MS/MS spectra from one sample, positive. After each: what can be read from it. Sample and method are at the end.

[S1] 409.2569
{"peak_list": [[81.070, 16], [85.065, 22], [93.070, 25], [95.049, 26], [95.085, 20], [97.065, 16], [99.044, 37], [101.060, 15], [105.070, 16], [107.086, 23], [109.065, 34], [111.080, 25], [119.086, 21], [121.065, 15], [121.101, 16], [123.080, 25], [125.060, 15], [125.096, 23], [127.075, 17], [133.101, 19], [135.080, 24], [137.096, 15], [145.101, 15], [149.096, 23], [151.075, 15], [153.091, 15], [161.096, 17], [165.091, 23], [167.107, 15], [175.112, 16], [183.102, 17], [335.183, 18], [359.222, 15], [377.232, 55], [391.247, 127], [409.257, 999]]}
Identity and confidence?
Ion formula probably C21H38NaO6+. (p = 0.57). tR 7.1 min.
Peaks:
81.070 = C6H9+
85.065 = C5H9O+
93.070 = C7H9+
95.049 = C6H7O+
95.085 = C7H11+
97.065 = C6H9O+
99.044 = C5H7O2+
101.060 = C5H9O2+
105.070 = C8H9+
107.086 = C8H11+
109.065 = C7H9O+
111.080 = C7H11O+
119.086 = C9H11+
125.060 = C7H9O2+
127.075 = C7H11O2+
137.096 = C9H13O+
151.075 = C9H11O2+
153.091 = C9H13O2+
161.096 = C11H13O+
165.091 = C10H13O2+
167.107 = C10H15O2+
175.112 = C12H15O+
183.102 = C10H15O3+
335.183 = C17H28NaO5+ (loss of C4H10O)
409.257 = C21H38NaO6+ precursor

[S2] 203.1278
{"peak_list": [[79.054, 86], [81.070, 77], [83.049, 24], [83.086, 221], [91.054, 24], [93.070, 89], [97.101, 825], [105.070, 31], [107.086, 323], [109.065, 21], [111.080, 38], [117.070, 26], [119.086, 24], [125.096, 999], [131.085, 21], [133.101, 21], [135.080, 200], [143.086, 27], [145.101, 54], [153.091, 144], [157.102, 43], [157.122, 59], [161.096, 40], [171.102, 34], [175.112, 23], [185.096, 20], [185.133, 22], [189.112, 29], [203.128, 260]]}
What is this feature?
[M+H]+ of C10H18O4; best candidate, uncertain: COC(=O)CCCCCCCC(=O)O. (p = 0.51). tR 7.1 min.
Peaks:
79.054 = C6H7+
81.070 = C6H9+
83.086 = C6H11+
93.070 = C7H9+
97.101 = C7H13+
107.086 = C8H11+ (loss of C2H8O4)
153.091 = C9H13O2+ (loss of CH6O2)
157.122 = C9H17O2+ (loss of CH2O2)
203.128 = C10H19O4+ precursor
Chance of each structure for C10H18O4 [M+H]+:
COC(=O)CCCCCCCC(=O)O 51%
Sebacic acid, O=C(O)CCCCCCCCC(=O)O 9%
something else 40%

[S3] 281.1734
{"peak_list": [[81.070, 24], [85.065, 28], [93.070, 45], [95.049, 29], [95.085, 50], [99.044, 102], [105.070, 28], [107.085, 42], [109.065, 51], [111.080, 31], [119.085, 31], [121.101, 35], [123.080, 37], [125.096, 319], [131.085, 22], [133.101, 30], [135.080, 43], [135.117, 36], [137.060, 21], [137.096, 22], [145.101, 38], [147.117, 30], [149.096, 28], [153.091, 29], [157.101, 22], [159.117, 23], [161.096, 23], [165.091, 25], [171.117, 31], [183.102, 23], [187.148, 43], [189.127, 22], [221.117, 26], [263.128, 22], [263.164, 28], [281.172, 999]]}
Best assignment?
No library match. Ranked ion formulas (unconfirmed): C14H26NaO4+ (score 0.14, explains 100%). Low-mass fragments fit 159.117 C12H15+, 147.117 C11H15+, 137.096 C9H13O+, 135.117 C10H15+, 131.085 C10H11+, 119.085 C9H11+, 111.080 C7H11O+, 109.065 C7H9O+, 107.085 C8H11+, 105.070 C8H9+, 99.044 C5H7O2+, 95.085 C7H11+, 95.049 C6H7O+, 93.070 C7H9+, 85.065 C5H9O+, 81.070 C6H9+. tR 7.2 min.

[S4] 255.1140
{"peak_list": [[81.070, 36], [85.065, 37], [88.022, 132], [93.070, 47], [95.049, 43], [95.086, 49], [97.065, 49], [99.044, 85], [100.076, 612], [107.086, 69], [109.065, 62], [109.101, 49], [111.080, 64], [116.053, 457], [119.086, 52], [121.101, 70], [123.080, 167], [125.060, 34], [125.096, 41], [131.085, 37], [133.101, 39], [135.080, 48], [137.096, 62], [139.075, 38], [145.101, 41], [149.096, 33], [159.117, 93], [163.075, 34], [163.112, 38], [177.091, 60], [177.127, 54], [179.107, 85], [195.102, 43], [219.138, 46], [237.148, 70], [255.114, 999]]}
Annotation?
Ion formula probably C10H20N2NaO2S+. This ion alone may not settle the call. (p = 0.64). tR 7.3 min.
Peaks:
81.070 = C6H9+
85.065 = C5H9O+
88.022 = C3H6NS+
93.070 = C7H9+
95.049 = C6H7O+
95.086 = C7H11+
97.065 = C6H9O+
99.044 = C5H7O2+
100.076 = C5H10NO+
107.086 = C8H11+
109.065 = C7H9O+
109.101 = C8H13+
111.080 = C7H11O+
116.053 = C5H10NS+
119.086 = C9H11+
125.060 = C7H9O2+
131.085 = C10H11+
137.096 = C9H13O+
139.075 = C8H11O2+
255.114 = C10H20N2NaO2S+ precursor

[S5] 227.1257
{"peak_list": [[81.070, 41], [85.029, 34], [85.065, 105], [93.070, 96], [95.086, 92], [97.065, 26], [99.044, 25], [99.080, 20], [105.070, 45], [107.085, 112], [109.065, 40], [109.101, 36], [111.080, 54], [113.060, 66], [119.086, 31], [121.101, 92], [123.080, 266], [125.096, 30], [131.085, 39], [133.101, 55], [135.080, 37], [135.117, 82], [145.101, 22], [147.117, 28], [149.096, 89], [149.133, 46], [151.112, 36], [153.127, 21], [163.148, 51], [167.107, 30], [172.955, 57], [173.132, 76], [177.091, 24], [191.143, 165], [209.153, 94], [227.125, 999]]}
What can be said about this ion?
Ion formula probably C10H20NaO4+. This ion alone may not settle the call. (p = 0.87). tR 7.3 min.
Peaks:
81.070 = C6H9+
85.029 = C4H5O2+
85.065 = C5H9O+
93.070 = C7H9+
95.086 = C7H11+
97.065 = C6H9O+
99.044 = C5H7O2+
99.080 = C6H11O+
105.070 = C8H9+
107.085 = C8H11+
109.065 = C7H9O+
109.101 = C8H13+
111.080 = C7H11O+
113.060 = C6H9O2+
119.086 = C9H11+
131.085 = C10H11+ (loss of H9NaO4)
135.117 = C10H15+ (loss of H5NaO4)
151.112 = C10H15O+ (loss of H5NaO3)
153.127 = C10H17O+ (loss of H3NaO3)
167.107 = C10H15O2+ (loss of H5NaO2)
227.125 = C10H20NaO4+ precursor

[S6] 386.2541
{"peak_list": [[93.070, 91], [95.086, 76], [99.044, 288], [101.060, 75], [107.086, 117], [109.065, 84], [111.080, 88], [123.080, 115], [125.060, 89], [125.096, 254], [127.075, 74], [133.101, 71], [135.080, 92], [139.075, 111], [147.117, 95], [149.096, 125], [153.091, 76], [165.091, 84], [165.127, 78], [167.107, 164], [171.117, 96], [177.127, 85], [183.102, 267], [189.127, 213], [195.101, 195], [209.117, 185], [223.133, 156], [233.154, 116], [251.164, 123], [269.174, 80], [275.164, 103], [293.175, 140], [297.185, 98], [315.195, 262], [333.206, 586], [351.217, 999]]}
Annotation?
Ion formula probably C20H36NO6+. (p = 0.85). tR 7.3 min.
Peaks:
93.070 = C7H9+
95.086 = C7H11+
99.044 = C5H7O2+
101.060 = C5H9O2+
107.086 = C8H11+
109.065 = C7H9O+
111.080 = C7H11O+
125.060 = C7H9O2+
127.075 = C7H11O2+
139.075 = C8H11O2+
147.117 = C11H15+
153.091 = C9H13O2+
165.091 = C10H13O2+
165.127 = C11H17O+
167.107 = C10H15O2+
171.117 = C13H15+
177.127 = C12H17O+
183.102 = C10H15O3+
189.127 = C13H17O+
195.101 = C11H15O3+
209.117 = C12H17O3+
223.133 = C13H19O3+
251.164 = C15H23O3+
269.174 = C15H25O4+
275.164 = C17H23O3+
293.175 = C17H25O4+ (loss of C3H11NO2)
297.185 = C20H25O2+ (loss of H11NO4)
315.195 = C20H27O3+ (loss of H9NO3)
333.206 = C20H29O4+ (loss of 2 H2O + NH3)
351.217 = C20H31O5+ (loss of H2O + NH3)

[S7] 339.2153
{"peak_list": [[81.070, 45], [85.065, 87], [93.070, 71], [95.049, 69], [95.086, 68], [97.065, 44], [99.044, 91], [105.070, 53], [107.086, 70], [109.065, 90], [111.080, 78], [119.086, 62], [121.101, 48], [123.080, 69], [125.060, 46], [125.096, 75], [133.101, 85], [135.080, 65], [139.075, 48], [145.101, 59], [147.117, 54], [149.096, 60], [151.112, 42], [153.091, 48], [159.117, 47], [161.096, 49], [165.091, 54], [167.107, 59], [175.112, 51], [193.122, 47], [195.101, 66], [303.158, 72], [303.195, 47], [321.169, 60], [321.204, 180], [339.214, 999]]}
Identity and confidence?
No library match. Formula: undetermined. Mass differences fit H2O to 321.204. Low-mass fragments fit 159.117 C12H15+, 151.112 C10H15O+, 147.117 C11H15+, 125.060 C7H9O2+, 119.086 C9H11+, 111.080 C7H11O+, 109.065 C7H9O+, 107.086 C8H11+, 105.070 C8H9+, 99.044 C5H7O2+, 97.065 C6H9O+, 95.086 C7H11+, 95.049 C6H7O+, 93.070 C7H9+, 85.065 C5H9O+, 81.070 C6H9+. tR 7.3 min.

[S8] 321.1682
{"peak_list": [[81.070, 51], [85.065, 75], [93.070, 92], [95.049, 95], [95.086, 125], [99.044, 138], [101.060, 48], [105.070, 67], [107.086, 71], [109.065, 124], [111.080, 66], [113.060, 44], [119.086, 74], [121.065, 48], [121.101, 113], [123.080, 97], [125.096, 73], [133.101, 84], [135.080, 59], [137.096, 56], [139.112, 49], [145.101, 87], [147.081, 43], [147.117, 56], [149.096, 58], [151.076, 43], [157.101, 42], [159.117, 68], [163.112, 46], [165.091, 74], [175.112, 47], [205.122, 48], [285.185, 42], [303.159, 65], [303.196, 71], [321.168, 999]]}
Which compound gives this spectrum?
Ion formula probably C16H26NaO5+. (p = 0.51). tR 7.4 min.
Peaks:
81.070 = C6H9+
85.065 = C5H9O+
93.070 = C7H9+
95.049 = C6H7O+
95.086 = C7H11+
99.044 = C5H7O2+
101.060 = C5H9O2+
105.070 = C8H9+
107.086 = C8H11+
109.065 = C7H9O+
111.080 = C7H11O+
113.060 = C6H9O2+
119.086 = C9H11+
137.096 = C9H13O+
139.112 = C9H15O+
147.081 = C10H11O+
147.117 = C11H15+
151.076 = C9H11O2+
157.101 = C12H13+
159.117 = C12H15+
163.112 = C11H15O+
165.091 = C10H13O2+
175.112 = C12H15O+
205.122 = C13H17O2+
321.168 = C16H26NaO5+ precursor

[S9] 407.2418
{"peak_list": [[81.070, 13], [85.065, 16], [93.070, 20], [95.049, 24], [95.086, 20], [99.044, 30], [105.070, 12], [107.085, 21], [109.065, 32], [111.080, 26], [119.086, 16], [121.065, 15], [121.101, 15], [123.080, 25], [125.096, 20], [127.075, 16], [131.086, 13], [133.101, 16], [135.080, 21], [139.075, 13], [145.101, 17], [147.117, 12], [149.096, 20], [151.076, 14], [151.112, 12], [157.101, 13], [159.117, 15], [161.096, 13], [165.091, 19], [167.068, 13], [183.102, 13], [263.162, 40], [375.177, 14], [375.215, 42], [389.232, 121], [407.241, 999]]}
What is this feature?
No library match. Formula: undetermined. Mass differences fit H2O to 389.232, CH4O to 375.215. Low-mass fragments fit 159.117 C12H15+, 157.101 C12H13+, 151.112 C10H15O+, 151.076 C9H11O2+, 147.117 C11H15+, 131.086 C10H11+, 127.075 C7H11O2+, 119.086 C9H11+, 111.080 C7H11O+, 109.065 C7H9O+, 107.085 C8H11+, 105.070 C8H9+, 99.044 C5H7O2+, 95.086 C7H11+, 95.049 C6H7O+, 93.070 C7H9+, 85.065 C5H9O+, 81.070 C6H9+. tR 7.4 min.

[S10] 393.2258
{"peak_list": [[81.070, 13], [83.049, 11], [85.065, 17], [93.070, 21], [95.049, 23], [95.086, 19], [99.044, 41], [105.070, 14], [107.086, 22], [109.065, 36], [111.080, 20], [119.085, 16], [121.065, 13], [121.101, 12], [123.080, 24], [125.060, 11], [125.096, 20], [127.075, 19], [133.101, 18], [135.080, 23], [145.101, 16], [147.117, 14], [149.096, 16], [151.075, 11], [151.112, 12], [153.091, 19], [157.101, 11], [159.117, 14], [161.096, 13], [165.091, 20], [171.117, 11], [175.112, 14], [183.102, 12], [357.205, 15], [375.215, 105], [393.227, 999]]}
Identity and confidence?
C20H34NaO6+; most likely C20H34O6 as [M+Na]+. No structure assigned. (p = 0.75). tR 7.5 min.
Peaks:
81.070 = C6H9+
83.049 = C5H7O+
85.065 = C5H9O+
93.070 = C7H9+
95.049 = C6H7O+
95.086 = C7H11+
99.044 = C5H7O2+
105.070 = C8H9+
107.086 = C8H11+
109.065 = C7H9O+
111.080 = C7H11O+
119.085 = C9H11+
125.060 = C7H9O2+
127.075 = C7H11O2+
147.117 = C11H15+
151.075 = C9H11O2+
151.112 = C10H15O+
153.091 = C9H13O2+
157.101 = C12H13+
159.117 = C12H15+
161.096 = C11H13O+
165.091 = C10H13O2+
171.117 = C13H15+
175.112 = C12H15O+
183.102 = C10H15O3+
375.215 = C20H32NaO5+ (loss of H2O)
393.227 = C20H34NaO6+ precursor

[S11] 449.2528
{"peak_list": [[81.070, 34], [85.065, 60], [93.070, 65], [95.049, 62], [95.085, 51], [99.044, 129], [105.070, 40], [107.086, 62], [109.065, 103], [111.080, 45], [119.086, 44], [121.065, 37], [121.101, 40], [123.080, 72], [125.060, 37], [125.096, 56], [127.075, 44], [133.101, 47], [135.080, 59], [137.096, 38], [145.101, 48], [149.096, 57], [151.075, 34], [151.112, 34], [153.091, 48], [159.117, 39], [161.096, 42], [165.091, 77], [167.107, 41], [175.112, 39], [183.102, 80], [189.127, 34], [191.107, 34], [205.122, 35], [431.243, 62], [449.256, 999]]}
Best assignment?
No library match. Ranked ion formulas (unconfirmed): C25H37O7+ (score 0.79, explains 100%). Top candidate: [M+H]+ of C25H36O7. If C25H37O7+: peaks explained: 431.243 C25H35O6+, 205.122 C13H17O2+, 191.107 C12H15O2+, 189.127 C13H17O+, 183.102 C10H15O3+, 175.112 C12H15O+, 167.107 C10H15O2+, 165.091 C10H13O2+, 161.096 C11H13O+, 159.117 C12H15+, 153.091 C9H13O2+, 151.112 C10H15O+, 151.075 C9H11O2+, 137.096 C9H13O+, 127.075 C7H11O2+, 125.060 C7H9O2+, 119.086 C9H11+, 111.080 C7H11O+, 109.065 C7H9O+, 107.086 C8H11+, 105.070 C8H9+, 99.044 C5H7O2+, 95.085 C7H11+, 95.049 C6H7O+, 93.070 C7H9+, 85.065 C5H9O+, 81.070 C6H9+. tR 7.5 min.

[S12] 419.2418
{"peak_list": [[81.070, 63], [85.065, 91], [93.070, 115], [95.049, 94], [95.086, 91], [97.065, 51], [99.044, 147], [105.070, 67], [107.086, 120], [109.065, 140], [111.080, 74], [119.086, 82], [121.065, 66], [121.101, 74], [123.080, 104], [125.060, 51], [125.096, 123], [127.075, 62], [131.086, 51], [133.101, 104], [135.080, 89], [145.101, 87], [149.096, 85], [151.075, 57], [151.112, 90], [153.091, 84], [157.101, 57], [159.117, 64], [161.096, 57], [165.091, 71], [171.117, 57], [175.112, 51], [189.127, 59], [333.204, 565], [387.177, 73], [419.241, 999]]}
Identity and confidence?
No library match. Ranked ion formulas (unconfirmed): C22H36NaO6+ (score 0.15, explains 96%). Low-mass fragments fit 171.117 C13H15+, 159.117 C12H15+, 157.101 C12H13+, 151.112 C10H15O+, 131.086 C10H11+, 127.075 C7H11O2+, 125.060 C7H9O2+, 119.086 C9H11+, 111.080 C7H11O+, 109.065 C7H9O+, 107.086 C8H11+, 105.070 C8H9+, 99.044 C5H7O2+, 97.065 C6H9O+, 95.086 C7H11+, 95.049 C6H7O+, 93.070 C7H9+, 85.065 C5H9O+, 81.070 C6H9+. tR 7.6 min.

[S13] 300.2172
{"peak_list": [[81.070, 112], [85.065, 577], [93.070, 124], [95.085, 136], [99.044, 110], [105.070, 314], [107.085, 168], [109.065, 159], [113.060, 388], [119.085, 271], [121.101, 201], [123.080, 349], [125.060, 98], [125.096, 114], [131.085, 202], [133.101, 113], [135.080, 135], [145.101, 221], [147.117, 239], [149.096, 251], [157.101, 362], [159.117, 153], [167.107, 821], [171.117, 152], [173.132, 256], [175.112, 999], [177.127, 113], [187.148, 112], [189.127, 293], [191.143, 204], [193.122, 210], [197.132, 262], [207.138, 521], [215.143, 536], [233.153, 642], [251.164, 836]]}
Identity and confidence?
C16H30NO4+; most likely C16H26O4 as [M+NH4]+. No structure assigned. (p = 0.88). tR 7.7 min.
Peaks:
81.070 = C6H9+
85.065 = C5H9O+
93.070 = C7H9+
95.085 = C7H11+
99.044 = C5H7O2+
105.070 = C8H9+
107.085 = C8H11+
109.065 = C7H9O+
113.060 = C6H9O2+
119.085 = C9H11+
125.060 = C7H9O2+
131.085 = C10H11+
147.117 = C11H15+
157.101 = C12H13+
159.117 = C12H15+
167.107 = C10H15O2+
171.117 = C13H15+
173.132 = C13H17+
187.148 = C14H19+
189.127 = C13H17O+
191.143 = C13H19O+
197.132 = C15H17+
207.138 = C13H19O2+ (loss of C3H11NO2)
215.143 = C15H19O+ (loss of CH11NO3)
233.153 = C15H21O2+ (loss of CH9NO2)
251.164 = C15H23O3+ (loss of CH7NO)

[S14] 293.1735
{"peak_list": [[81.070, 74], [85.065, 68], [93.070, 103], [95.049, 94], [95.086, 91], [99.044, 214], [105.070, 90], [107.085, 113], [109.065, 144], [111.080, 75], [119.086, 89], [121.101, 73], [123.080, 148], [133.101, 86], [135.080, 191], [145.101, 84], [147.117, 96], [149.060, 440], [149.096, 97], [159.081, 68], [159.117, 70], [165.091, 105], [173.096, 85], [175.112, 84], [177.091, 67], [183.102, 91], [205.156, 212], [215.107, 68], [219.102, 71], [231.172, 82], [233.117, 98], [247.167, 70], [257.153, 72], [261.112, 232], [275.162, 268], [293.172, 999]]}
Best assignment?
C15H26NaO4+; most likely C15H26O4 as [M+Na]+. No structure assigned. A better scan would help confirm this. (p = 0.73). tR 7.7 min.
Peaks:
81.070 = C6H9+
85.065 = C5H9O+
93.070 = C7H9+
95.049 = C6H7O+
95.086 = C7H11+
99.044 = C5H7O2+
105.070 = C8H9+
107.085 = C8H11+
109.065 = C7H9O+
111.080 = C7H11O+
119.086 = C9H11+
147.117 = C11H15+
149.060 = C9H9O2+
159.081 = C11H11O+
159.117 = C12H15+
165.091 = C10H13O2+
173.096 = C12H13O+
175.112 = C12H15O+
183.102 = C10H15O3+
205.156 = C12H22NaO+ (loss of C3H4O3)
231.172 = C14H24NaO+ (loss of CH2O3)
247.167 = C14H24NaO2+ (loss of CH2O2)
275.162 = C15H24NaO3+ (loss of H2O)
293.172 = C15H26NaO4+ precursor

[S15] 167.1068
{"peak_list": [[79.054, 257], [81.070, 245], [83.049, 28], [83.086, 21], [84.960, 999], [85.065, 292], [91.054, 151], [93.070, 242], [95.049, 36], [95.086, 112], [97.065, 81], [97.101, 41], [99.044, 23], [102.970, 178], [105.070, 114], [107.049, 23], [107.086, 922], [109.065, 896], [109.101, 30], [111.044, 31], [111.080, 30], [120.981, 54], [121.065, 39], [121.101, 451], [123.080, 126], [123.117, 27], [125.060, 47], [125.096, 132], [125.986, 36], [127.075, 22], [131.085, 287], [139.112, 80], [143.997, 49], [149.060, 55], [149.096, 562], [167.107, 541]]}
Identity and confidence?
Ion formula C10H15O2+; adduct and structure open. (p = 1.00). tR 7.8 min.
Peaks:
79.054 = C6H7+ (loss of C4H8O2)
81.070 = C6H9+ (loss of C4H6O2)
85.065 = C5H9O+ (loss of C5H6O)
91.054 = C7H7+ (loss of C3H8O2)
93.070 = C7H9+ (loss of C3H6O2)
95.086 = C7H11+ (loss of C3H4O2)
97.065 = C6H9O+ (loss of C4H6O)
97.101 = C7H13+ (loss of C3H2O2)
105.070 = C8H9+ (loss of C2H6O2)
107.086 = C8H11+ (loss of C2H4O2)
109.065 = C7H9O+ (loss of C3H6O)
125.060 = C7H9O2+ (loss of C3H6)
131.085 = C10H11+ (loss of 2 H2O)
139.112 = C9H15O+ (loss of CO)
167.107 = C10H15O2+ precursor

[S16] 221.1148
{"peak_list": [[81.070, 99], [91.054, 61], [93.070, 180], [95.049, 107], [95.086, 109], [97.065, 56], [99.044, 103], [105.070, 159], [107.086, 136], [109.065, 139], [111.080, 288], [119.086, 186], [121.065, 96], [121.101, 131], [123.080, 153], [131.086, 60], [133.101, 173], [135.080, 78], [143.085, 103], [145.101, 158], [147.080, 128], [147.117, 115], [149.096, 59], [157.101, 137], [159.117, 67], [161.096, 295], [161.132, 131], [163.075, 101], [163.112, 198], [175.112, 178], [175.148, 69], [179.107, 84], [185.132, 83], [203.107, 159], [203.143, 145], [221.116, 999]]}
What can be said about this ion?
Ion formula probably C11H18NaO3+. This spectrum alone may not be enough to confirm it. (p = 0.66). tR 7.8 min.
Peaks:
81.070 = C6H9+
91.054 = C7H7+
93.070 = C7H9+
95.049 = C6H7O+
95.086 = C7H11+
97.065 = C6H9O+
99.044 = C5H7O2+
105.070 = C8H9+
107.086 = C8H11+
109.065 = C7H9O+
111.080 = C7H11O+
119.086 = C9H11+
131.086 = C10H11+ (loss of CH7NaO3)
143.085 = C11H11+ (loss of H7NaO3)
147.080 = C10H11O+ (loss of CH7NaO2)
147.117 = C11H15+ (loss of H3NaO3)
161.096 = C11H13O+ (loss of H5NaO2)
163.112 = C11H15O+ (loss of H3NaO2)
179.107 = C11H15O2+ (loss of H3NaO)
221.116 = C11H18NaO3+ precursor

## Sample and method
Source given for the study: environmental samples
MS platform: Q Exactive
Preparation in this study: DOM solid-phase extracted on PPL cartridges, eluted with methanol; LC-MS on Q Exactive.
Setting: water depth 900 m
Material: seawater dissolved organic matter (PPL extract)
Extract: PPL solid-phase extraction, methanol
Project: DOM - Patagonia Fjord
MassIVE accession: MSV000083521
